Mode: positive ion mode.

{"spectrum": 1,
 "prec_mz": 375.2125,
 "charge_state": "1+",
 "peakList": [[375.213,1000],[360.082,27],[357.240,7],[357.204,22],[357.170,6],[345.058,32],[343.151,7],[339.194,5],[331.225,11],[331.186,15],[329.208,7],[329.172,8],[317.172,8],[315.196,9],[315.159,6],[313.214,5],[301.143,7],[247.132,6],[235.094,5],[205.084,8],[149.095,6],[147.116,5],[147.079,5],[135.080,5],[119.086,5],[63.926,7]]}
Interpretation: The ion is C20H32NaO5+. It comes off at 8.0 min.

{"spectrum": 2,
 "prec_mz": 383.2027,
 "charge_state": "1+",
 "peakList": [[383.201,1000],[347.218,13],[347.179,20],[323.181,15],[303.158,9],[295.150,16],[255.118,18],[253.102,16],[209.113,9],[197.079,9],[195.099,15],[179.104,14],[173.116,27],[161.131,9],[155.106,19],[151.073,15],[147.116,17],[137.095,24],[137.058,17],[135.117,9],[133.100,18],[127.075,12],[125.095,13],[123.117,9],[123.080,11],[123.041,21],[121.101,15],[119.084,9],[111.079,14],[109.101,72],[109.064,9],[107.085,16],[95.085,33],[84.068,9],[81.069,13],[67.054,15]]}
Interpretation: Likely formula C18H32O7 ([M+Na]+, ion C18H32NaO7+). A better scan would help confirm this. It comes off at 8.1 min.
Fragment ions: m/z 67.054 C5H7+ | m/z 81.069 C6H9+ | m/z 95.085 C7H11+ | m/z 107.085 C8H11+ | m/z 109.064 C7H9O+ | m/z 109.101 C8H13+ | m/z 111.079 C7H11O+ | m/z 119.084 C9H11+ | m/z 121.101 C9H13+ | m/z 123.041 C5H8NaO2+ | m/z 123.080 C8H11O+ | m/z 123.117 C9H15+ | m/z 125.095 C8H13O+ | m/z 127.075 C7H11O2+ | m/z 133.100 C10H13+ | m/z 135.117 C10H15+ | m/z 137.058 C6H10NaO2+ | m/z 137.095 C9H13O+ | m/z 147.116 C11H15+ | m/z 155.106 C9H15O2+ | m/z 161.131 C12H17+ | m/z 173.116 C9H17O3+ | m/z 179.104 C9H16NaO2+ | m/z 195.099 C9H16NaO3+ | m/z 197.079 C10H13O4+ | m/z 209.113 C10H18NaO3+ | m/z 295.150 C14H24NaO5+ loss of C4H8O2 | m/z 383.201 C18H32NaO7+ precursor

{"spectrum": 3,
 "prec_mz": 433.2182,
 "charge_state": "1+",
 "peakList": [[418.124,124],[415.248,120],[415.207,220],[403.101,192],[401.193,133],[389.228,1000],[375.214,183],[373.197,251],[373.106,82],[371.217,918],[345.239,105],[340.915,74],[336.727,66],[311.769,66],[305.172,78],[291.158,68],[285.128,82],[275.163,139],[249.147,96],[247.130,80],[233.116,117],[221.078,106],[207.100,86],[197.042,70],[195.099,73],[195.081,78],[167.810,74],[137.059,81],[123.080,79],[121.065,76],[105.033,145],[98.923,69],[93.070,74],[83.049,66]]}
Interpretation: Neutral losses: H2O to 415.207, CH4O to 401.193, CO2 to 389.228, C2H4O2 to 373.197. Tentative formulas, best first: C22H34NaO7+, score 0.77. Top candidate: [M+Na]+ of C22H34O7. Under C22H34NaO7+: main product ions: 415.207 C22H32NaO6+, 401.193 C21H30NaO6+, 389.228 C21H34NaO5+, 375.214 C22H31O5+, 373.197 C20H30NaO5+, 371.217 C21H32NaO4+, 345.239 C20H34NaO3+, 305.172 C16H26NaO4+, 291.158 C17H23O4+, 275.163 C17H23O3+, 249.147 C15H21O3+, 247.130 C13H20NaO3+, 233.116 C14H17O3+, 221.078 C10H14NaO4+, 207.100 C12H15O3+, 195.099 C9H16NaO3+, 137.059 C8H9O2+, 123.080 C8H11O+, 121.065 C8H9O+, 105.033 C7H5O+, 93.070 C7H9+, 83.049 C5H7O+. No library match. It comes off at 8.1 min.

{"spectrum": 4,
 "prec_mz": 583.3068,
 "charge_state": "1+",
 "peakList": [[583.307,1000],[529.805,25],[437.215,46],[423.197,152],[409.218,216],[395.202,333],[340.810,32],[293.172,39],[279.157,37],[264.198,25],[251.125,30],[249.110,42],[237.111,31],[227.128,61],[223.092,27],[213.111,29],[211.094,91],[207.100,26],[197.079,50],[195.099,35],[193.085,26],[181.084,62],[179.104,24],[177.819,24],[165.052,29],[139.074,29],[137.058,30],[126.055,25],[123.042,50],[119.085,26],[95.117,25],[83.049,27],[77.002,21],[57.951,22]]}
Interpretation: Tentative composition C28H48NaO11+. It comes off at 8.1 min.
Fragment ions: m/z 83.049 C5H7O+ | m/z 119.085 C9H11+ | m/z 123.042 C5H8NaO2+ | m/z 137.058 C8H9O2+ | m/z 165.052 C7H10NaO3+ | m/z 179.104 C9H16NaO2+ | m/z 193.085 C11H13O3+ | m/z 195.099 C9H16NaO3+ | m/z 197.079 C8H14NaO4+ | m/z 207.100 C12H15O3+ | m/z 211.094 C9H16NaO4+ | m/z 213.111 C11H17O4+ | m/z 237.111 C13H17O4+ | m/z 249.110 C12H18NaO4+ | m/z 251.125 C12H20NaO4+ | m/z 279.157 C16H23O4+ | m/z 395.202 C19H32NaO7+ | m/z 409.218 C20H34NaO7+ | m/z 423.197 C20H32NaO8+ | m/z 583.307 C28H48NaO11+ precursor

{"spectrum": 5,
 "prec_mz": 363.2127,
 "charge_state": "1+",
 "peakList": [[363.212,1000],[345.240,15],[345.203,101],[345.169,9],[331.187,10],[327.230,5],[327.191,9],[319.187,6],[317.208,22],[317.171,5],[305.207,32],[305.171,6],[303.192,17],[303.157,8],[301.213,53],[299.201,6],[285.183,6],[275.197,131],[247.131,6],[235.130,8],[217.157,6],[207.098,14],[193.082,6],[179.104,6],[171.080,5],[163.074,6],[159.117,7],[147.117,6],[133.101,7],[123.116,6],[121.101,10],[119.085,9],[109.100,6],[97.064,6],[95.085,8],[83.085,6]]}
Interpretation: Tentative composition C19H32NaO5+. It comes off at 8.1 min.
Fragment ions: m/z 83.085 C6H11+ | m/z 95.085 C7H11+ | m/z 97.064 C6H9O+ | m/z 109.100 C8H13+ | m/z 119.085 C9H11+ | m/z 121.101 C9H13+ | m/z 123.116 C9H15+ | m/z 133.101 C10H13+ | m/z 147.117 C11H15+ | m/z 159.117 C12H15+ | m/z 171.080 C12H11O+ | m/z 179.104 C9H16NaO2+ | m/z 193.082 C9H14NaO3+ | m/z 207.098 C10H16NaO3+ | m/z 235.130 C12H20NaO3+ | m/z 275.197 C16H28NaO2+ loss of C3H4O3 | m/z 285.183 C19H25O2+ loss of H7NaO3 | m/z 301.213 C18H30NaO2+ loss of CH2O3 | m/z 303.192 C17H28NaO3+ loss of C2H4O2 | m/z 305.171 C16H26NaO4+ loss of C3H6O | m/z 305.207 C17H30NaO3+ loss of C2H2O2 | m/z 317.171 C17H26NaO4+ loss of C2H6O | m/z 317.208 C18H30NaO3+ loss of CH2O2 | m/z 319.187 C17H28NaO4+ loss of C2H4O | m/z 331.187 C18H28NaO4+ loss of CH4O | m/z 363.212 C19H32NaO5+ precursor

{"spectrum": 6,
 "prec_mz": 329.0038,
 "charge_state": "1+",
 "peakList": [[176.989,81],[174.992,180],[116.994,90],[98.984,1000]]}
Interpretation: Tentative composition C9H19Cl3O4P+. The selected precursor is its M+2 isotope peak. It comes off at 8.1 min.

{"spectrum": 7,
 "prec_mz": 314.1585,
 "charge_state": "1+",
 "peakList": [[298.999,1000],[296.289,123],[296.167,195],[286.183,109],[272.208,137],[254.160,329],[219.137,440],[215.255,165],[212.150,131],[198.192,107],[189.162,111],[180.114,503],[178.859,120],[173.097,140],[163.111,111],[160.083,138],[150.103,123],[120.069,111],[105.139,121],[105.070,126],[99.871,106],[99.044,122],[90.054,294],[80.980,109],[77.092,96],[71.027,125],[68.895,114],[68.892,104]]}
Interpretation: Fragments with one fitting formula: 163.111 C11H15O+, 105.070 C8H9+, 90.054 C3H8NO2+. No formula scored well. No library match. It comes off at 8.1 min.

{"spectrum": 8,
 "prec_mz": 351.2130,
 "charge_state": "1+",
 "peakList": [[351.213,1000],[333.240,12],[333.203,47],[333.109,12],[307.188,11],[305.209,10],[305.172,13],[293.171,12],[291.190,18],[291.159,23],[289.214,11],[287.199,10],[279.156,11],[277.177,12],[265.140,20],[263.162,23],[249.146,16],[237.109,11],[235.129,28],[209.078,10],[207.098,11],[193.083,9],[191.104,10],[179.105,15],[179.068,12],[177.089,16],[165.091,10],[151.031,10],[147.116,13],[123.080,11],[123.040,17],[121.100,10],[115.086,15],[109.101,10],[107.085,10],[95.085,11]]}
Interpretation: Tentative composition C18H32NaO5+. The call may need more than this one scan. It comes off at 8.2 min.
Fragment ions: m/z 95.085 C7H11+ | m/z 107.085 C8H11+ | m/z 109.101 C8H13+ | m/z 121.100 C9H13+ | m/z 123.040 C5H8NaO2+ | m/z 123.080 C8H11O+ | m/z 147.116 C11H15+ | m/z 165.091 C10H13O2+ | m/z 177.089 C9H14NaO2+ | m/z 179.068 C8H12NaO3+ | m/z 179.105 C11H15O2+ | m/z 191.104 C10H16NaO2+ | m/z 193.083 C9H14NaO3+ | m/z 207.098 C10H16NaO3+ | m/z 209.078 C9H14NaO4+ | m/z 235.129 C12H20NaO3+ | m/z 237.109 C11H18NaO4+ | m/z 249.146 C13H22NaO3+ | m/z 265.140 C13H22NaO4+ loss of C5H10O | m/z 277.177 C15H26NaO3+ loss of C3H6O2 | m/z 279.156 C14H24NaO4+ loss of C4H8O | m/z 289.214 C17H30NaO2+ loss of CH2O3 | m/z 293.171 C15H26NaO4+ loss of C3H6O | m/z 305.172 C16H26NaO4+ loss of C2H6O | m/z 307.188 C16H28NaO4+ loss of C2H4O | m/z 333.203 C18H30NaO4+ loss of H2O | m/z 351.213 C18H32NaO5+ precursor

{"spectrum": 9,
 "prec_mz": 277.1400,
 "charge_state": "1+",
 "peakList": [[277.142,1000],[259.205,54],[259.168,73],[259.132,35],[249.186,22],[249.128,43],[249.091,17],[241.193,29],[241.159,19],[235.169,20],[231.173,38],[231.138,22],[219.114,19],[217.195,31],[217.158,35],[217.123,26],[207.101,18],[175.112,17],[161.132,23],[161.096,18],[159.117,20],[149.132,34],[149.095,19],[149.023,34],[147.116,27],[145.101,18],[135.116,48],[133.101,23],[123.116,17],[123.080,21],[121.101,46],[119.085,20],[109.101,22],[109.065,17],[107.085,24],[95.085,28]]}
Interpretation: Fragments with one fitting formula: 161.132 C12H17+, 149.132 C11H17+, 149.095 C10H13O+, 147.116 C11H15+, 135.116 C10H15+, 133.101 C10H13+, 123.116 C9H15+, 123.080 C8H11O+, 121.101 C9H13+, 119.085 C9H11+, 109.101 C8H13+, 109.065 C7H9O+, 107.085 C8H11+, 95.085 C7H11+. No formula scored well. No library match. It comes off at 8.2 min.

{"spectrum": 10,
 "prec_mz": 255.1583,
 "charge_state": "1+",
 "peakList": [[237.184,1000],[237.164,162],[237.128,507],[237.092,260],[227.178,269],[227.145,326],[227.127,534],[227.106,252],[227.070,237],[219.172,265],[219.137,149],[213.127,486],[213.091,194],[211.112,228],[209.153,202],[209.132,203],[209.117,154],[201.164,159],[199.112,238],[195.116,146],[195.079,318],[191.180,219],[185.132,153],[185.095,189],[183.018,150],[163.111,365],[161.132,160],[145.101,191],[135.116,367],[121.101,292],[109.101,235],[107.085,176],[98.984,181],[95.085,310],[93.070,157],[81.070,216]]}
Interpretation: Tentative composition C14H23O4+. It comes off at 8.2 min.

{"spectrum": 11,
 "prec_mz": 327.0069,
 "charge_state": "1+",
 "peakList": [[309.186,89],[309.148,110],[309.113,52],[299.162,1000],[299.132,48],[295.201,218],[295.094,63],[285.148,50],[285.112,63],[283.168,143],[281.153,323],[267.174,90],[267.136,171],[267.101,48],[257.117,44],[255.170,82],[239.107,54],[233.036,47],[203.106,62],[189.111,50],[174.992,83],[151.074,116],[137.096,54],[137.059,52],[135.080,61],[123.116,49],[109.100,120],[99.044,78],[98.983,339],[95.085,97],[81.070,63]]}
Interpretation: Tentative composition C9H19Cl3O4P+. A better scan would help confirm this. It comes off at 8.2 min.

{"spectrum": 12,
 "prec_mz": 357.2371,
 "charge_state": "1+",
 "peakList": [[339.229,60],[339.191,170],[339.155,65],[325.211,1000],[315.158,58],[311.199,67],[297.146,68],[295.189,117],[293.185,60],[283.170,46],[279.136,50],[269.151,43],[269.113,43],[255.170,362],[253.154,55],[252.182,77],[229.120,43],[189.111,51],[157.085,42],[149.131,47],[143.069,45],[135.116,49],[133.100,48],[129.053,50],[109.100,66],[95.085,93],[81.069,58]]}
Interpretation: The ion is C18H33N2O5+. A better scan would help confirm this. It comes off at 8.3 min.
Fragment ions: m/z 81.069 C6H9+ | m/z 95.085 C7H11+ | m/z 109.100 C8H13+ | m/z 133.100 C10H13+ | m/z 135.116 C10H15+ | m/z 143.069 C7H11O3+ | m/z 149.131 C11H17+ | m/z 157.085 C8H13O3+ | m/z 189.111 C9H17O4+ | m/z 253.154 C13H21N2O3+ | m/z 255.170 C13H23N2O3+ | m/z 293.185 C16H25N2O3+ loss of C2H8O2 | m/z 295.189 C17H27O4+ loss of CH6N2O | m/z 325.211 C17H29N2O4+ loss of CH4O

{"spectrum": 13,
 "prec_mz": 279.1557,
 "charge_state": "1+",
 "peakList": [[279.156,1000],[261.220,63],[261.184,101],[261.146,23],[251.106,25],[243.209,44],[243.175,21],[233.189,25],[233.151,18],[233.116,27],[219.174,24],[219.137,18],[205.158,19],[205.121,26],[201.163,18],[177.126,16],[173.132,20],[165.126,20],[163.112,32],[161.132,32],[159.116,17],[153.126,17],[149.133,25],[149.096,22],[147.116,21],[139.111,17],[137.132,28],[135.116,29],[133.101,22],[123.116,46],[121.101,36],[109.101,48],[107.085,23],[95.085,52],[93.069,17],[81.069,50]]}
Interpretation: Tentative composition C14H24NaO4+. This ion alone may not settle the call. It comes off at 8.3 min.
Fragment ions: m/z 81.069 C6H9+ | m/z 93.069 C7H9+ | m/z 95.085 C7H11+ | m/z 107.085 C8H11+ | m/z 109.101 C8H13+ | m/z 121.101 C9H13+ | m/z 123.116 C9H15+ | m/z 133.101 C10H13+ | m/z 135.116 C10H15+ | m/z 137.132 C10H17+ | m/z 139.111 C9H15O+ | m/z 147.116 C11H15+ | m/z 149.096 C10H13O+ | m/z 149.133 C11H17+ | m/z 153.126 C10H17O+ | m/z 159.116 C12H15+ | m/z 161.132 C12H17+ | m/z 163.112 C11H15O+ | m/z 165.126 C11H17O+ | m/z 173.132 C13H17+ | m/z 177.126 C12H17O+ | m/z 205.121 C13H17O2+ loss of CH7NaO2 | m/z 205.158 C14H21O+ loss of H3NaO3 | m/z 219.137 C14H19O2+ loss of H5NaO2 | m/z 261.146 C14H22NaO3+ loss of H2O | m/z 279.156 C14H24NaO4+ precursor

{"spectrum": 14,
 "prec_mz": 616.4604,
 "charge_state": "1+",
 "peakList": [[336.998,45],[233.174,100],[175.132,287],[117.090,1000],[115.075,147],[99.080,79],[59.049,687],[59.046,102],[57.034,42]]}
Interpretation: [M+NH4]+ of C30H62O11; best candidate, uncertain: PPG (10), CC(O)COC(C)COC(C)COC(C)COC(C)COC(C)COC(C)COC(C)COC(C)COC(C)CO. It comes off at 8.4 min.
Fragment ions: m/z 57.034 C3H5O+ | m/z 59.049 C3H7O+ | m/z 99.080 C6H11O+ | m/z 115.075 C6H11O2+ | m/z 117.090 C6H13O2+ | m/z 175.132 C9H19O3+ | m/z 233.174 C12H25O4+
Structure candidates for C30H62O11 [M+NH4]+, most likely first: PPG (10), CC(O)COC(C)COC(C)COC(C)COC(C)COC(C)COC(C)COC(C)COC(C)COC(C)CO: 65% | CC(O)COC(C)COC(C)COC(C)COC(C)COCC(C)OCC(C)OCC(C)OCC(C)OCC(C)O: 7% | none of these: 28%

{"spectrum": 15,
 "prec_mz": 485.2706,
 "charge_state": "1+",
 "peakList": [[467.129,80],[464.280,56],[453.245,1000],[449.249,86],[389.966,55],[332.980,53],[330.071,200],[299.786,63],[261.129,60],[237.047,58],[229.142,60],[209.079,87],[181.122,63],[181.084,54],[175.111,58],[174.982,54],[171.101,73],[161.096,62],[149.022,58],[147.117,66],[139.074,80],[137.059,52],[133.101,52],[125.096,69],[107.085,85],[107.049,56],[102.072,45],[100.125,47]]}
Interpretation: Likely formula C23H42O9 ([M+Na]+, ion C23H42NaO9+). A better scan would help confirm this. It comes off at 8.4 min.
Fragment ions: m/z 107.049 C7H7O+ | m/z 107.085 C8H11+ | m/z 125.096 C8H13O+ | m/z 133.101 C10H13+ | m/z 137.059 C8H9O2+ | m/z 139.074 C8H11O2+ | m/z 147.117 C11H15+ | m/z 161.096 C11H13O+ | m/z 171.101 C9H15O3+ | m/z 175.111 C12H15O+ | m/z 181.084 C8H14NaO3+ | m/z 181.122 C11H17O2+ | m/z 209.079 C11H13O4+ | m/z 229.142 C12H21O4+ | m/z 261.129 C10H22NaO6+ | m/z 453.245 C22H38NaO8+ loss of CH4O

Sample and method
Source given for the study: environmental samples
MS platform: LTQ Orbitrap Elite
Sample: material: sea spray aerosol on filter
Study: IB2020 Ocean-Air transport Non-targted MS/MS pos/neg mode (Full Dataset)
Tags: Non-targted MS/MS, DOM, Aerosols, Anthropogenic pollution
